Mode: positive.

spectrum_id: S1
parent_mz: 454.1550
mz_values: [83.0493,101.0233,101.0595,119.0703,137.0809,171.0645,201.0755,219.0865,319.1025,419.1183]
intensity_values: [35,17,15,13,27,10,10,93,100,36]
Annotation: Losses from the precursor: H2O + NH3 to 419.1183. Formula candidates: C17H28NO13+ (score 0.60, explains 75%). Under C17H28NO13+: peaks explained: 419.1183 C17H23O12+, 319.1025 C13H19O9+, 219.0865 C9H15O6+, 201.0755 C9H13O5+, 171.0645 C8H11O4+, 137.0809 C5H13O4+, 119.0703 C5H11O3+, 101.0595 C5H9O2+, 101.0233 C4H5O3+, 83.0493 C5H7O+. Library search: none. Eluted at 232 s.

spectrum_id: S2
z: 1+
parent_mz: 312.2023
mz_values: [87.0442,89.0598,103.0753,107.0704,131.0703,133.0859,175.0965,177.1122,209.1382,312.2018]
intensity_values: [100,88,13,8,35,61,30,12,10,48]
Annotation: C13H30NO7+; most likely C13H26O7 as [M+NH4]+. No structure assigned. Eluted at 236 s.
Structure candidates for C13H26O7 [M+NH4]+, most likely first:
  COCCOCCOCCOCCOCCC(=O)OC: 0.29
  OCCOCCOCCOCCOCCOCC1CO1: 0.04
  COCCOCCOCCOCCOCCOCC=O: 0.04
  not listed: 0.63
Assigned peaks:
  312.2018: C13H30NO7+ precursor
  209.1382: C9H21O5+
  177.1122: C8H17O4+
  133.0859: C6H13O3+
  131.0703: C6H11O3+
  107.0704: C4H11O3+
  103.0753: C5H11O2+
  89.0598: C4H9O2+
  87.0442: C4H7O2+

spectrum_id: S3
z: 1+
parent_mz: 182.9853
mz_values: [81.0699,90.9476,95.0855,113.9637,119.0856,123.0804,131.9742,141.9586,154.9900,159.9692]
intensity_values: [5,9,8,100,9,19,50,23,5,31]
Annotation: Formula: undetermined. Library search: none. Eluted at 271 s.

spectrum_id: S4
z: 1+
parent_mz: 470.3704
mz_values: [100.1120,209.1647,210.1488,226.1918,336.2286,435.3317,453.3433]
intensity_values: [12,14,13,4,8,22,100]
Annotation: [M+NH4]+ of C24H44N4O4; best candidate, uncertain: O=C1CCCCC(=O)NCCCCCCNC(=O)CCCCC(=O)NCCCCCCN1. Likely class: Lactams. Eluted at 284 s.
Structure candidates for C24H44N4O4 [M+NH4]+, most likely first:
  O=C1CCCCC(=O)NCCCCCCNC(=O)CCCCC(=O)NCCCCCCN1: 0.68
  not listed: 0.32
Assigned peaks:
  453.3433: C24H45N4O4+
  435.3317: C24H43N4O3+
  226.1918: C12H24N3O+
  210.1488: C12H20NO2+
  209.1647: C12H21N2O+
  100.1120: C6H14N+

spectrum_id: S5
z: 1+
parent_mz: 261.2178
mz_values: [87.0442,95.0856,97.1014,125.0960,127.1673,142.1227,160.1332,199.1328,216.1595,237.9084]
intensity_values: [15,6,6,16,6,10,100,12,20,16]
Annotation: Losses from the precursor: C2H7N to 216.1595. Fragments with one fitting formula: 160.1332 C8H18NO2+, 142.1227 C8H16NO+, 125.0960 C8H13O+, 97.1014 C7H13+, 95.0856 C7H11+, 87.0442 C4H7O2+. Formula candidates: C13H29N2O3+ (score 0.48, explains 75%). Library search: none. Eluted at 290 s.

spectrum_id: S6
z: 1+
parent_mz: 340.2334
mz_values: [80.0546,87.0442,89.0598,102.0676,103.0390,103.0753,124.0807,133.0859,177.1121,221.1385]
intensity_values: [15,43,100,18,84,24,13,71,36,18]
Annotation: Tentative composition C15H34NO7+. This spectrum alone may not be enough to confirm it. Eluted at 291 s.
Structure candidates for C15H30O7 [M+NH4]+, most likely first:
  C=CCOCCOCCOCCOCCOCCOCCO: 0.15
  C=C(C)OCCOCCOCCOCCOCCOCCO: 0.03
  not listed: 0.82
Assigned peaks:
  221.1385: C10H21O5+
  177.1121: C8H17O4+
  133.0859: C6H13O3+
  103.0753: C5H11O2+
  103.0390: C4H7O3+
  89.0598: C4H9O2+
  87.0442: C4H7O2+

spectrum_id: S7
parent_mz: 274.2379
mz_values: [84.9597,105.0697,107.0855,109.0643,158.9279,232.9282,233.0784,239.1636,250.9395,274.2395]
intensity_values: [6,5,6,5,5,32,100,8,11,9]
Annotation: Formula: undetermined. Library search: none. Eluted at 347 s.

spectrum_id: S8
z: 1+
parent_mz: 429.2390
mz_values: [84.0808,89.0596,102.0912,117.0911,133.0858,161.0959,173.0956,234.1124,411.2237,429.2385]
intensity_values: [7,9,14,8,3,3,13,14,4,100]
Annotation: Tentative composition C24H33N2O5+. Eluted at 387 s.
Assigned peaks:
  429.2385: C24H33N2O5+ precursor
  234.1124: C13H16NO3+
  173.0956: C12H13O+
  161.0959: C11H13O+
  117.0911: C6H13O2+
  102.0912: C5H12NO+
  84.0808: C5H10N+

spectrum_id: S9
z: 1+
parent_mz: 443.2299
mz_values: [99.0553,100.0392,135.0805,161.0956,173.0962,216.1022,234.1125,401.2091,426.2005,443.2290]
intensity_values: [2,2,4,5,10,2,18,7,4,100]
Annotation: C23H31N4O5+; most likely C23H30N4O5 as [M+H]+. No structure assigned. Eluted at 391 s.
Assigned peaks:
  443.2290: C23H31N4O5+ precursor
  234.1125: C13H16NO3+
  216.1022: C13H14NO2+
  173.0962: C12H13O+
  161.0956: C11H13O+
  135.0805: C9H11O+
  100.0392: C4H6NO2+
  99.0553: C4H7N2O+

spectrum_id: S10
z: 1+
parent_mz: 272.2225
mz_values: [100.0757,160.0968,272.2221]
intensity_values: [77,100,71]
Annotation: C15H30NO3+; most likely C15H29NO3 as [M+H]+. No structure assigned. Eluted at 432 s.
Structure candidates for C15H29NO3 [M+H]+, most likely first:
  octyl 5-acetamidopentanoate, CCCCCCCCOC(=O)CCCCNC(C)=O: 0.28
  octan-2-yl 5-acetamidopentanoate, CCCCCCC(C)OC(=O)CCCCNC(C)=O: 0.06
  not listed: 0.66
Assigned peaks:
  272.2221: C15H30NO3+ precursor
  160.0968: C7H14NO3+
  100.0757: C5H10NO+

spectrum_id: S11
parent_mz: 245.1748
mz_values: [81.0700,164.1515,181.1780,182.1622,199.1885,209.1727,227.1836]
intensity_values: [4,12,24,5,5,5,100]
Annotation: Tentative composition C13H25O4+. Much of the strong signal is not assigned to this ion. Eluted at 445 s.

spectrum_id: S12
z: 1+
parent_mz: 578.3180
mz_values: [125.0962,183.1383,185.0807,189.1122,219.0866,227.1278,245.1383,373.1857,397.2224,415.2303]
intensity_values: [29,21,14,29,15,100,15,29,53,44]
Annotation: Tentative composition C27H48NO12+. Eluted at 534 s.
Assigned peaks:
  397.2224: C21H33O7+
  373.1857: C18H29O8+
  245.1383: C12H21O5+
  227.1278: C12H19O4+
  219.0866: C9H15O6+
  189.1122: C9H17O4+
  185.0807: C9H13O4+
  183.1383: C11H19O2+
  125.0962: C8H13O+

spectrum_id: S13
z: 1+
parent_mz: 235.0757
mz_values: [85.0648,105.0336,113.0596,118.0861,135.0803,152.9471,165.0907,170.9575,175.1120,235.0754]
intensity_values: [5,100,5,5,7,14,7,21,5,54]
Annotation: Tentative composition C16H11O2+. Eluted at 547 s.
Assigned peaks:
  235.0754: C16H11O2+ precursor
  105.0336: C7H5O+

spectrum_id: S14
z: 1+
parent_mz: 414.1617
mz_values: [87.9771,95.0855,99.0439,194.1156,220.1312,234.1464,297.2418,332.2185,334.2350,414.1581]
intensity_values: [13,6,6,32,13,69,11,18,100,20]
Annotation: Fragments with one fitting formula: 99.0439 C5H7O2+, 95.0855 C7H11+. Formula: undetermined. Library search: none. Eluted at 558 s.

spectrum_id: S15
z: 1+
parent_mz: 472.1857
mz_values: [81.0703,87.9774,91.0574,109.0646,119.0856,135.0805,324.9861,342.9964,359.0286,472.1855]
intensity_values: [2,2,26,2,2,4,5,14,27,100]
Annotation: Fragments with one fitting formula: 135.0805 C9H11O+, 119.0856 C9H11+, 109.0646 C7H9O+, 81.0703 C6H9+. Formula: undetermined. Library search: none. Eluted at 585 s.

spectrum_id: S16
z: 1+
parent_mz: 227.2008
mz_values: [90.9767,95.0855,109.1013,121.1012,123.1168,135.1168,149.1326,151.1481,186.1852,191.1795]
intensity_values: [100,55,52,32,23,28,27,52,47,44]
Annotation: C14H27O2+; most likely C14H26O2 as [M+H]+. No structure assigned. Eluted at 585 s.
Assigned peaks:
  191.1795: C14H23+
  151.1481: C11H19+
  149.1326: C11H17+
  123.1168: C9H15+
  121.1012: C9H13+
  109.1013: C8H13+
  95.0855: C7H11+

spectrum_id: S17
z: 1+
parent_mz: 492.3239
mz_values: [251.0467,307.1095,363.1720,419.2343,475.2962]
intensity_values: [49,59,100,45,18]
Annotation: [M+NH4]+ of C28H43O4P; best candidate, uncertain: bis(2,4-ditert-butylphenyl) hydrogen phosphate, CC(C)(C)c1ccc(OP(=O)(O)Oc2ccc(C(C)(C)C)cc2C(C)(C)C)c(C(C)(C)C)c1. Likely class: Organic phosphoric acids and derivatives. Eluted at 589 s.
Structure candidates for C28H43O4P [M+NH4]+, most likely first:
  bis(2,4-ditert-butylphenyl) hydrogen phosphate, CC(C)(C)c1ccc(OP(=O)(O)Oc2ccc(C(C)(C)C)cc2C(C)(C)C)c(C(C)(C)C)c1: 0.63
  bis(2,6-ditert-butylphenyl) hydrogen phosphate, CC(C)(C)c1cccc(C(C)(C)C)c1OP(=O)(O)Oc1c(C(C)(C)C)cccc1C(C)(C)C: 0.04
  bis(3,5-ditert-butylphenyl) hydrogen phosphate, CC(C)(C)c1cc(OP(=O)(O)Oc2cc(C(C)(C)C)cc(C(C)(C)C)c2)cc(C(C)(C)C)c1: 0.03
  not listed: 0.30
Assigned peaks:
  475.2962: C28H44O4P+
  419.2343: C24H36O4P+
  363.1720: C20H28O4P+
  307.1095: C16H20O4P+
  251.0467: C12H12O4P+

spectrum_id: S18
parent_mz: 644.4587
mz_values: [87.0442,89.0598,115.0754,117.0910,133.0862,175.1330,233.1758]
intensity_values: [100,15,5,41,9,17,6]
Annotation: C31H66NO12+; most likely C31H62O12 as [M+NH4]+. No structure assigned. Eluted at 597 s.
Assigned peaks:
  175.1330: C9H19O3+
  133.0862: C6H13O3+
  117.0910: C6H13O2+
  115.0754: C6H11O2+
  89.0598: C4H9O2+
  87.0442: C4H7O2+

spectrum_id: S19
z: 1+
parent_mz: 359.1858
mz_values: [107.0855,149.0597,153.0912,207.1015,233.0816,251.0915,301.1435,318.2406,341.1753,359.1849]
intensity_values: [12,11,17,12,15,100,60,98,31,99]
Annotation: C21H27O5+; most likely C21H26O5 as [M+H]+. No structure assigned. Eluted at 598 s.
Assigned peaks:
  359.1849: C21H27O5+ precursor
  341.1753: C21H25O4+
  301.1435: C18H21O4+
  251.0915: C13H15O5+
  233.0816: C13H13O4+
  207.1015: C12H15O3+
  153.0912: C9H13O2+
  149.0597: C9H9O2+
  107.0855: C8H11+

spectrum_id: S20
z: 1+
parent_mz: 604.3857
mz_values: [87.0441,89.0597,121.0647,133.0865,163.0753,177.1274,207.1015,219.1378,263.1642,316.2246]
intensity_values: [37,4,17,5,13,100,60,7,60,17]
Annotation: [M+NH4]+ of C34H50O8, probably Cc1cc(CCC(=O)OCCOCCOCCOC(=O)CCc2cc(C)c(O)c(C(C)(C)C)c2)cc(C(C)(C)C)c1O. Likely class: Benzene and substituted derivatives. Eluted at 600 s.
Structure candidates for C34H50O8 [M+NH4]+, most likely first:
  Cc1cc(CCC(=O)OCCOCCOCCOC(=O)CCc2cc(C)c(O)c(C(C)(C)C)c2)cc(C(C)(C)C)c1O: 0.84
  not listed: 0.16
Assigned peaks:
  263.1642: C16H23O3+
  219.1378: C14H19O2+
  207.1015: C12H15O3+
  177.1274: C12H17O+
  163.0753: C10H11O2+
  121.0647: C8H9O+
  87.0441: C4H7O2+

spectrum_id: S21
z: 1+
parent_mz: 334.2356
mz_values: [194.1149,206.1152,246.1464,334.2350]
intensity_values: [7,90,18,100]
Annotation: Tentative composition C18H33NNaO3+. Eluted at 601 s.
Assigned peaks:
  334.2350: C18H33NNaO3+ precursor
  246.1464: C13H21NNaO2+
  206.1152: C10H17NNaO2+
  194.1149: C9H17NNaO2+

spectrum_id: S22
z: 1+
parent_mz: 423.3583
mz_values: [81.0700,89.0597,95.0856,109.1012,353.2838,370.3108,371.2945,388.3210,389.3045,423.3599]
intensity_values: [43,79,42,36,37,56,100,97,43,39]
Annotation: Tentative composition C25H47N2O3+. This ion alone may not settle the call. Eluted at 605 s.
Assigned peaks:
  423.3599: C25H47N2O3+ precursor
  388.3210: C25H42NO2+
  370.3108: C25H40NO+
  109.1012: C8H13+
  95.0856: C7H11+
  81.0700: C6H9+

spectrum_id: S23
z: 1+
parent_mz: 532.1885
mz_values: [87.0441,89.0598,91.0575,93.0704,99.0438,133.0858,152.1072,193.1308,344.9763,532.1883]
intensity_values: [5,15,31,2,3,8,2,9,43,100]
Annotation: Fragments with one fitting formula: 152.1072 C9H14NO+, 133.0858 C6H13O3+, 99.0438 C5H7O2+, 93.0704 C7H9+, 89.0598 C4H9O2+, 87.0441 C4H7O2+. Commonly read as 133.0858 (polyethylene glycol unit), 89.0598 (polyethylene glycol unit), though other structures fit. Formula: undetermined. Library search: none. Eluted at 607 s.

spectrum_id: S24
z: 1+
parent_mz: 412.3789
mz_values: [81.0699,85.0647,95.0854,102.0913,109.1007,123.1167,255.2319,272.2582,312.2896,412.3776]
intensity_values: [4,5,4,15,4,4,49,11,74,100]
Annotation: C25H50NO3+; most likely C25H49NO3 as [M+H]+. No structure assigned. Likely class: Fatty Acyls. Eluted at 614 s.
Structure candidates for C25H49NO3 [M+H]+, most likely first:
  CCCCCCCCCCCCCC(=O)OCCN1C(C)(C)CC(O)CC1(C)C (in silico): 0.18
  not listed: 0.82
Assigned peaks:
  412.3776: C25H50NO3+ precursor
  312.2896: C19H38NO2+
  272.2582: C16H34NO2+
  255.2319: C16H31O2+
  123.1167: C9H15+
  109.1007: C8H13+
  102.0913: C5H12NO+
  95.0854: C7H11+
  85.0647: C5H9O+
  81.0699: C6H9+

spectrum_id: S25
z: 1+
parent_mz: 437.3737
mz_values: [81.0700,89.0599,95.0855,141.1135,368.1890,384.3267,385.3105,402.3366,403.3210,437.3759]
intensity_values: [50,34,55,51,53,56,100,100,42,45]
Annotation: Losses from the precursor: H2O + NH3 to 402.3366. Fragments with one fitting formula: 141.1135 C6H13N4+, 95.0855 C7H11+, 89.0599 C4H9O2+, 81.0700 C6H9+. Commonly read as 89.0599 (polyethylene glycol unit), though other structures fit. Formula: undetermined. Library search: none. Eluted at 619 s.

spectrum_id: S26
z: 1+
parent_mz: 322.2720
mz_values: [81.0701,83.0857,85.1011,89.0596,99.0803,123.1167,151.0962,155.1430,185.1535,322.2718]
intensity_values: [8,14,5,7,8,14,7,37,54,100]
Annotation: Tentative composition C18H37NNaO2+. This ion alone may not settle the call. Eluted at 622 s.
Assigned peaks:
  322.2718: C18H37NNaO2+ precursor
  185.1535: C11H21O2+
  155.1430: C10H19O+
  123.1167: C9H15+
  99.0803: C6H11O+
  85.1011: C6H13+
  83.0857: C6H11+
  81.0701: C6H9+

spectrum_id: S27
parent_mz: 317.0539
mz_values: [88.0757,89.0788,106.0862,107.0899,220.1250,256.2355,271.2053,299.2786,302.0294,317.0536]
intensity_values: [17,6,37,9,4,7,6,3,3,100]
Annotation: Fragments with one fitting formula: 106.0862 C4H12NO2+, 88.0757 C4H10NO+. Formula candidates: C12H14ClN2O6+ (score 0.15, explains 42%). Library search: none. Eluted at 623 s.

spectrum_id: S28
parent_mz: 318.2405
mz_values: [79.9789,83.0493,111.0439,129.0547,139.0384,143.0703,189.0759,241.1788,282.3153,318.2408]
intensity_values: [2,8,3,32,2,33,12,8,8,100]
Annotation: A weak lead: FA 18:2;O amide, C18H33NO2, [M+Na]+. This ion alone may not settle the call. Eluted at 631 s.
Assigned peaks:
  318.2408: C18H33NNaO2+ precursor
  111.0439: C6H7O2+
  83.0493: C5H7O+

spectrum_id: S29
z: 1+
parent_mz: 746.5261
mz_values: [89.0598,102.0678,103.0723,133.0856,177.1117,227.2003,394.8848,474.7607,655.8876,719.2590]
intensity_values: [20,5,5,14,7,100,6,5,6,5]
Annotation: Tentatively CCCCCCCCCCCC(=O)OCCOCCOCCOCCOCCOCCOCCOCCOCCOCCOCCOCCO or a related isomer (C36H72O14, [M+NH4]+). Likely class: Fatty Acyls. Eluted at 633 s.
Structure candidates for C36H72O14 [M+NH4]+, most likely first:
  CCCCCCCCCCCC(=O)OCCOCCOCCOCCOCCOCCOCCOCCOCCOCCOCCOCCO: 0.68
  not listed: 0.32
Assigned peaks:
  227.2003: C14H27O2+
  177.1117: C8H17O4+
  133.0856: C6H13O3+
  89.0598: C4H9O2+

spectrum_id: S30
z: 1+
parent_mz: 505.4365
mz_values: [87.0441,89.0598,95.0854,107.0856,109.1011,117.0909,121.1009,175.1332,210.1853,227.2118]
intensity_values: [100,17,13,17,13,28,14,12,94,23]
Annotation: Tentative composition C31H57N2O3+. Eluted at 659 s.
Assigned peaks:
  227.2118: C13H27N2O+
  210.1853: C13H24NO+
  175.1332: C9H19O3+
  121.1009: C9H13+
  117.0909: C6H13O2+
  109.1011: C8H13+
  107.0856: C8H11+
  95.0854: C7H11+
  87.0441: C4H7O2+

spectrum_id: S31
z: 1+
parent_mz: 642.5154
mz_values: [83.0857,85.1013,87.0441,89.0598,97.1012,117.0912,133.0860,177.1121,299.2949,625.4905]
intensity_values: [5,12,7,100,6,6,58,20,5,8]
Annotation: Tentatively CCCCCCCCCCCCCCCOCCOCCOCCOCCOCCOCCOCCOCCOCCO or a related isomer (C33H68O10, [M+NH4]+). Likely class: Organooxygen compounds. Eluted at 694 s.
Structure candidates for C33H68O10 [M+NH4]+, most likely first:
  CCCCCCCCCCCCCCCOCCOCCOCCOCCOCCOCCOCCOCCOCCO: 0.51
  not listed: 0.49
Assigned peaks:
  625.4905: C33H69O10+
  299.2949: C19H39O2+
  177.1121: C8H17O4+
  133.0860: C6H13O3+
  117.0912: C6H13O2+
  97.1012: C7H13+
  89.0598: C4H9O2+
  87.0441: C4H7O2+
  85.1013: C6H13+
  83.0857: C6H11+

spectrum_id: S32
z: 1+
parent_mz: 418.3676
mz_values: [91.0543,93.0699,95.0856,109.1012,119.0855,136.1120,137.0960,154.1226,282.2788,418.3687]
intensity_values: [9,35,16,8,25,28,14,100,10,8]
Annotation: Tentative composition C27H48NO2+. Eluted at 702 s.
Assigned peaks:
  418.3687: C27H48NO2+ precursor
  282.2788: C18H36NO+
  154.1226: C9H16NO+
  137.0960: C9H13O+
  136.1120: C9H14N+
  119.0855: C9H11+
  109.1012: C8H13+
  95.0856: C7H11+
  93.0699: C7H9+
  91.0543: C7H7+

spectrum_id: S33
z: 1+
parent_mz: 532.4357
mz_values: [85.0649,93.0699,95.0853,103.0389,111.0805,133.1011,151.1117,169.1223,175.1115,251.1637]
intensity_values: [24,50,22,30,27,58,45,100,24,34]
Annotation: C33H58NO4+; most likely C33H54O4 as [M+NH4]+. No structure assigned. Eluted at 702 s.
Assigned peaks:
  251.1637: C15H23O3+
  175.1115: C12H15O+
  169.1223: C10H17O2+
  151.1117: C10H15O+
  133.1011: C10H13+
  111.0805: C7H11O+
  103.0389: C4H7O3+
  95.0853: C7H11+
  93.0699: C7H9+
  85.0649: C5H9O+

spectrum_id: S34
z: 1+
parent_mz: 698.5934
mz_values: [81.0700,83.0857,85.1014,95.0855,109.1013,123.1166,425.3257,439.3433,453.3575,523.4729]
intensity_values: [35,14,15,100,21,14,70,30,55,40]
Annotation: Tentative composition C41H80NO7+. Eluted at 704 s.
Assigned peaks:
  523.4729: C33H63O4+
  453.3575: C27H49O5+
  439.3433: C26H47O5+
  425.3257: C25H45O5+
  123.1166: C9H15+
  109.1013: C8H13+
  95.0855: C7H11+
  85.1014: C6H13+
  83.0857: C6H11+
  81.0700: C6H9+

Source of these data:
Acquired on: Q Exactive
Study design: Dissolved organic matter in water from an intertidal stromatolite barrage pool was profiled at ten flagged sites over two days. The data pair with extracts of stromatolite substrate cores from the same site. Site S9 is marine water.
Run type: blank
Method: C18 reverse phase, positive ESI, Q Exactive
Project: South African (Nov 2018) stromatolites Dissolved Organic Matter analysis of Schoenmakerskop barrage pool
